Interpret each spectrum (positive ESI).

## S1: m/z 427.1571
Tall [>33%]: 150.0775 [C6H8N5+]
Medium [8-33%]: 295.1149 [C11H15N6O4+]
Short [<8%]: 179.0340 [C9H7O4+]
[M+H]+ of C16H22N6O8; best candidate, uncertain: CC(O)C(NC(=O)N(C)c1ncnc2c1ncn2C1OC(CO)C(O)C1O)C(=O)O. Likely class: Purine nucleosides. Energy setting: 27.5.
Ranked candidates for C16H22N6O8 [M+H]+: CC(O)C(NC(=O)N(C)c1ncnc2c1ncn2C1OC(CO)C(O)C1O)C(=O)O: 51% | not listed: 49%

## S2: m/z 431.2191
Tall [>33%]: 98.9847 [H4O4P+], 333.2423 [C21H33O3+ (loss of H3PO4)], 259.2060 [C18H27O+], 241.1949 [C18H25+], 119.0857 [C9H11+], 105.0703 [C8H9+], 161.1328 [C12H17+], 147.1168 [C11H15+], 93.0704 [C7H9+], 91.0546 [C7H7+], 133.1014 [C10H13+], 81.0705 [C6H9+]
Medium [8-33%]: 67.0550 [C5H7+], 107.0860 [C8H11+], 175.1483 [C13H19+], 95.0861 [C7H11+], 145.1014 [C11H13+], 79.0549 [C6H7+], 121.1015 [C9H13+], 173.0210 [C3H10O6P+], 131.0859 [C10H11+], 171.1169 [C13H15+], 157.1013 [C12H13+], 117.0701 [C9H9+], 135.1168 [C10H15+], 55.0550 [C4H7+], 173.1327 [C13H17+], 185.1327 [C14H17+]
Likely the lipid LPA 18:4 (C21H35O7P, [M+H]+). Energy setting: 27.5.

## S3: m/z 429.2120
Tall [>33%]: 113.0002, 169.0261, 211.1331 [C12H19O3+], 81.0342 [C5H5O+], 193.1225 [C12H17O2+]
Medium [8-33%]: 97.0289 [C5H5O2+], 429.2123 [C21H33O9+ precursor], 261.2216 [C18H29O+], 81.0706 [C6H9+], 69.0343 [C4H5O+], 67.0551 [C5H7+], 79.0550 [C6H7+], 83.0499 [C5H7O+], 91.0544 [C7H7+], 105.0704 [C8H9+], 83.0862 [C6H11+], 57.0344 [C3H5O+], 93.0704 [C7H9+], 85.0291 [C4H5O2+], 95.0498 [C6H7O+], 95.0863 [C7H11+], 107.0860 [C8H11+], 131.0854 [C10H11+], 147.1170 [C11H15+], 119.0855 [C9H11+], 109.0289 [C6H5O2+], 121.1013 [C9H13+], 175.1121 [C12H15O+]
The ion is C21H33O9+. Energy setting: 27.5.

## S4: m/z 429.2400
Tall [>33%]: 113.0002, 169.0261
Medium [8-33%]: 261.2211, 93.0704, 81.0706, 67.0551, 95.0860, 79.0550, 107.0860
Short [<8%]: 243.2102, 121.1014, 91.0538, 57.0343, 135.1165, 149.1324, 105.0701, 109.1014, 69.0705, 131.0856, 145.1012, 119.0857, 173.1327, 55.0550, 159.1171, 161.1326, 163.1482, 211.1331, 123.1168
Formula candidates: C22H38O6P+ 0.69; C27H34NaO3+ 0.09. Top candidate: [M+H]+ of C22H37O6P. If C22H38O6P+: fragments: 261.2211 C18H29O+, 243.2102 C18H27+, 169.0261 C4H10O5P+, 149.1324 C11H17+, 135.1165 C10H15+, 121.1014 C9H13+, 113.0002 CH6O4P+, 109.1014 C8H13+, 107.0860 C8H11+, 105.0701 C8H9+, 95.0860 C7H11+, 93.0704 C7H9+, 91.0538 C7H7+, 81.0706 C6H9+, 79.0550 C6H7+, 67.0551 C5H7+, 57.0343 C3H5O+. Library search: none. Energy setting: 27.5.

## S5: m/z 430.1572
Tall [>33%]: 136.0619 [C5H6N5+]
Short [<8%]: 430.1575 [C16H24N5O9+ precursor], 85.0291, 268.1038, 153.0182, 121.0649
[M+H]+ of C16H23N5O9; a weak lead is Nc1ncnc2c1ncn2C1OC(CO)C(OC2OC(CO)C(O)C(O)C2O)C1O or something close to it. Likely class: Purine nucleosides. Energy setting: 27.5.
Ranked candidates for C16H23N5O9 [M+H]+: Nc1ncnc2c1ncn2C1OC(CO)C(OC2OC(CO)C(O)C(O)C2O)C1O: 24% | Nc1ncnc2c1ncn2C1OC(COC2OC(CO)C(O)C(O)C2O)C(O)C1O (in silico): 7% | not listed: 69%

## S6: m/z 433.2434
Tall [>33%]: 95.0861 [C7H11+], 81.0706 [C6H9+], 85.0290 [C4H5O2+], 271.1903 [C15H27O4+], 61.0293 [C2H5O2+], 97.0290 [C5H5O2+], 161.1327 [C12H17+], 181.0495 [C9H9O4+], 91.0396 [C3H7O3+], 67.0550 [C5H7+], 179.1431 [C12H19O+], 119.0859 [C9H11+], 91.0548 [C7H7+], 69.0343 [C4H5O+], 79.0549 [C6H7+]
Medium [8-33%]: 73.0292 [C3H5O2+], 105.0704 [C8H9+], 55.0551 [C4H7+], 127.0391 [C6H7O3+], 93.0704 [C7H9+], 57.0344 [C3H5O+], 69.0707 [C5H9+], 81.0342 [C5H5O+], 403.1395, 83.0861 [C6H11+], 133.1014 [C10H13+], 97.0652 [C6H9O+], 71.0499 [C4H7O+]
Tentative composition C21H37O9+. Energy setting: 27.5.

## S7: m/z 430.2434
Tall [>33%]: 108.0811 [C7H10N+], 85.0288 [C4H5O2+], 207.1384 [C13H19O2+], 250.1808 [C15H24NO2+], 95.0862 [C7H11+], 70.0658 [C4H8N+], 147.0441 [C9H7O2+], 176.1075 [C11H14NO+], 69.0341 [C4H5O+], 95.0496 [C6H7O+], 121.1016 [C9H13+], 97.0288 [C5H5O2+], 123.0808 [C8H11O+], 127.0390 [C6H7O3+], 232.1689 [C15H22NO+], 268.1905 [C15H26NO3+], 67.0551 [C5H7+]
Medium [8-33%]: 135.1167 [C10H15+], 79.0547 [C6H7+], 177.0547 [C10H9O3+], 161.1326 [C12H17+], 114.0553 [C5H8NO2+], 430.2447 [C21H36NO8+ precursor], 93.0704 [C7H9+], 133.1018 [C10H13+], 149.0962 [C10H13O+], 86.0971 [C5H12N+], 121.0648 [C8H9O+]
Tentative composition C21H36NO8+. Energy setting: 27.5.

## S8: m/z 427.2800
Tall [>33%]: 86.0970 [C5H12N+], 186.1488 [C10H20NO2+]
Medium [8-33%]: 214.1437 [C11H20NO3+], 314.1960 [C16H28NO5+]
Short [<8%]: 69.0707 [C5H9+], 399.2857 [C21H39N2O5+ (loss of CO)], 73.0653
Ion C22H39N2O6+, likely [M+H]+ of C22H38N2O6; structure open. Likely class: Peptidomimetics. Energy setting: 27.5.
Ranked candidates for C22H38N2O6 [M+H]+: Angolide, CCC(C)C1N=C(O)C(C(C)C)OC(=O)C(C(C)CC)N=C(O)C(C(C)C)OC1=O: 43% | CC(C)C1OC(=O)C(C(C)C)N(C)C(=O)C(C(C)C)OC(=O)C(C(C)C)N(C)C1=O: 16% | not listed: 41%

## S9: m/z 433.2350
Tall [>33%]: 98.9846 [H4O4P+], 79.0549 [C6H7+], 81.0705 [C6H9+], 67.0550 [C5H7+], 93.0704 [C7H9+], 341.2113, 261.2210 [C18H29O+], 95.0860 [C7H11+], 91.0548 [C7H7+], 105.0703 [C8H9+], 107.0858 [C8H11+], 131.0858 [C10H11+], 335.2580 [C21H35O3+ (loss of H3PO4)], 55.0551 [C4H7+], 121.1014 [C9H13+]
Medium [8-33%]: 95.0497 [C6H7O+], 323.2007, 119.0859 [C9H11+], 145.1015 [C11H13+], 117.0703 [C9H9+], 243.2110 [C18H27+], 109.1014 [C8H13+], 155.0105 [C3H8O5P+], 415.2465, 135.1168 [C10H15+], 149.0965 [C10H13O+], 97.1016 [C7H13+], 69.0707 [C5H9+]
Ion C21H38O7P+, likely [M+H]+ of C21H37O7P; structure open. Likely class: Glycerophospholipids. Energy setting: 27.5.

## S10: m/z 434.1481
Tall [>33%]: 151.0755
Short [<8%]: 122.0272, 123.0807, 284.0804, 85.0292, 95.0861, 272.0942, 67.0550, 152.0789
Low-mass fragments fit 151.0755 C9H11O2+, 123.0807 C8H11O+. No formula scored well. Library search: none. Energy setting: 27.5.

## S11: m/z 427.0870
Tall [>33%]: 179.0339 [C9H7O4+]
Short [<8%]: 367.1066, 123.0444, 237.0282, 180.0376
[M+H]+ of C18H18O12; a weak lead is O=C(O)CC(=O)OCC1OC(Oc2cc3ccc(=O)oc3cc2O)C(O)C(O)C1O or something close to it. Likely class: Coumarins and derivatives. Energy setting: 27.5.
Ranked candidates for C18H18O12 [M+H]+: O=C(O)CC(=O)OCC1OC(Oc2cc3ccc(=O)oc3cc2O)C(O)C(O)C1O: 16% | O=C(O)CC(=O)OCC1OC(Oc2c(O)ccc3ccc(=O)oc23)C(O)C(O)C1O (in silico): 6% | O=C(O)CC(=O)OCC1OC(Oc2ccc3ccc(=O)oc3c2O)C(O)C(O)C1O (in silico): 6% | not listed: 72%

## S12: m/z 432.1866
Tall [>33%]: 121.0650 [C8H9O+]
Medium [8-33%]: 138.0913 [C8H12NO+]
Short [<8%]: 93.0705 [C7H9+], 237.0280, 137.0597 [C8H9O2+], 91.0545 [C7H7+], 56.9655, 390.0425, 116.9862, 98.9759, 103.0546, 116.0711, 97.0292, 128.9862, 85.0292, 161.0124, 289.1294
[M+H]+ of C19H29NO10; a weak lead is NCCc1ccc(OC2OC(COC3OCC(O)C(O)C3O)C(O)C(O)C2O)cc1 or something close to it. Energy setting: 27.5.
Ranked candidates for C19H29NO10 [M+H]+: NCCc1ccc(OC2OC(COC3OCC(O)C(O)C3O)C(O)C(O)C2O)cc1: 35% | not listed: 65%

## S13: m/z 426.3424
Tall [>33%]: 89.0603 [C4H9O2+], 133.0859 [C6H13O3+], 71.0863 [C5H11+]
Medium [8-33%]: 57.0708 [C4H9+], 85.1018 [C6H13+], 177.1121 [C8H17O4+], 215.2011 [C13H27O2+], 409.3156 [C21H45O7+ (loss of NH3)], 283.1751 [C12H27O7+]
Short [<8%]: 73.0655 [C4H9O+], 107.0708 [C4H11O3+], 69.0706, 171.1745, 127.1481, 259.2264, 130.0864, 87.0447, 195.1229, 83.0862
[M+NH4]+ of C21H44O7; a weak lead is CCCCCCCCCOCCOCCOCCOCCOCCOCCO or something close to it. Likely class: Organooxygen compounds. Energy setting: 27.5.
Ranked candidates for C21H44O7 [M+NH4]+: CCCCCCCCCOCCOCCOCCOCCOCCOCCO: 37% | CC(C)CCCCCCOCCOCCOCCOCCOCCOCCO (in silico): 4% | not listed: 59%

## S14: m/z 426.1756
Tall [>33%]: 201.0911 [C13H13O2+], 287.1279 [C17H19O4+], 227.1068 [C15H15O2+], 97.0654 [C6H9O+]
Medium [8-33%]: 123.0443 [C7H7O2+], 269.1173 [C17H17O3+], 245.1175 [C15H17O3+], 79.0549 [C6H7+], 245.0812 [C14H13O4+], 391.1381 [C20H23O8+ (loss of H2O + NH3)], 131.0492 [C9H7O+], 149.0598 [C9H9O2+], 219.1016 [C13H15O3+]
Short [<8%]: 147.0437 [C9H7O2+], 145.0654 [C10H9O+], 69.0706 [C5H9+], 202.0975, 188.0832, 95.0498 [C6H7O+], 161.0597 [C10H9O2+], 160.0519, 219.0662, 259.1339, 129.0700, 117.0704, 199.1120, 67.0550, 132.0573
Tentative composition C20H28NO9+. Energy setting: 27.5.

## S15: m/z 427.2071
Tall [>33%]: 120.0810 [C8H10N+], 166.0863 [C9H12NO2+]
Medium [8-33%]: 110.0718, 56.9656, 103.0545 [C8H7+], 139.0392 [C7H7O3+], 237.0284
Short [<8%]: 153.0185 [C7H5O4+], 123.0444 [C7H7O2+], 247.0283, 116.9860, 129.8645, 163.0265, 70.0659 [C4H8N+], 275.0551, 51.0674, 98.9755, 88.9939, 129.1019 [C6H13N2O+], 87.9189
Tentative composition C20H31N2O8+. Energy setting: 27.5.

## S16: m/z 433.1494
Tall [>33%]: 181.0495 [C9H9O4+], 403.1387 [C21H23O8+ (loss of CH2O)], 221.0808 [C12H13O4+]
Medium [8-33%]: 167.0704 [C9H11O3+], 107.0496 [C7H7O+], 249.0757 [C13H13O5+], 193.0862 [C11H13O3+], 161.0598 [C10H9O2+], 79.0549 [C6H7+], 261.0396 [C13H9O6+], 105.0701 [C8H9+], 287.0549 [C15H11O6+], 171.0651 [C8H11O4+], 95.0497 [C6H7O+], 133.0649 [C9H9O+], 85.0291 [C4H5O2+]
Short [<8%]: 65.0394 [C5H5+], 67.0550 [C5H7+], 123.0441 [C7H7O2+], 271.0610 [C15H11O5+], 271.0942, 183.0656 [C9H11O4+], 137.0594 [C8H9O2+], 233.0434, 110.0365, 111.0442, 125.0600, 81.0707
Ion C22H25O9+, likely [M+H]+ of C22H24O9; structure open. Energy setting: 27.5.
Ranked candidates for C22H24O9 [M+H]+: C=C(C(=O)c1cc(OC)c(O)c(OC)c1)C(CO)C(=O)c1cc(OC)c(O)c(OC)c1: 18% | COc1cc(C2OC(=O)C3C(c4cc(OC)c(O)c(OC)c4)OCC23)cc(OC)c1O (in silico): 9% | not listed: 73%

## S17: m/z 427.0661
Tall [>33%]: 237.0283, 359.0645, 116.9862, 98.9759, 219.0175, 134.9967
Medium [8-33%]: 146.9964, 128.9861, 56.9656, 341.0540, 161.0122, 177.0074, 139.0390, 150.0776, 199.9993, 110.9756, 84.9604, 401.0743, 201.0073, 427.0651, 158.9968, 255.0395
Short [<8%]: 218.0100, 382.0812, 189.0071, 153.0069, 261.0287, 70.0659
Low-mass fragments fit 150.0776 C6H8N5+, 139.0390 C7H7O3+. No formula scored well. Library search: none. Energy setting: 27.5.

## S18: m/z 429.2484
Tall [>33%]: 85.0654 [C5H9O+], 249.1849 [C16H25O2+]
Medium [8-33%]: 85.0290 [C4H5O2+], 69.0343 [C4H5O+], 167.0707 [C9H11O3+], 165.1275 [C11H17O+], 97.0290 [C5H5O2+], 95.0496 [C6H7O+]
Short [<8%]: 429.2526 [C22H37O8+ precursor], 267.1942, 103.0758 [C5H11O2+], 127.0389 [C6H7O3+], 193.1221 [C12H17O2+], 81.0345 [C5H5O+], 81.0705 [C6H9+], 189.0548 [C11H9O3+], 107.0499 [C7H7O+], 119.0859 [C9H11+], 109.0286 [C6H5O2+], 105.0702 [C8H9+], 69.0707, 79.0550, 139.0749, 133.0651, 123.0443, 95.0862, 147.1172, 249.0769
Tentative composition C22H37O8+. Energy setting: 27.5.

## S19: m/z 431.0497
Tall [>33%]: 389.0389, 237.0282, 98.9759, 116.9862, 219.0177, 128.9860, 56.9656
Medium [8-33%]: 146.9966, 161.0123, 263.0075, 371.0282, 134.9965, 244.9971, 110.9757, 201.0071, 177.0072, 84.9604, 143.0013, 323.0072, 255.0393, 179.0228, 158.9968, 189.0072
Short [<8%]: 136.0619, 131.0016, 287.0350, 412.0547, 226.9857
Reads as calcium adduct ion (CaC15H19O12+). Energy setting: 27.5.

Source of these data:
Study organism: Indigofera bungeana
Mass spectrometer: Q Exactive
Dataset: Reference metabolome of Indigofera bungeana, several tissues, redundant spectra removed
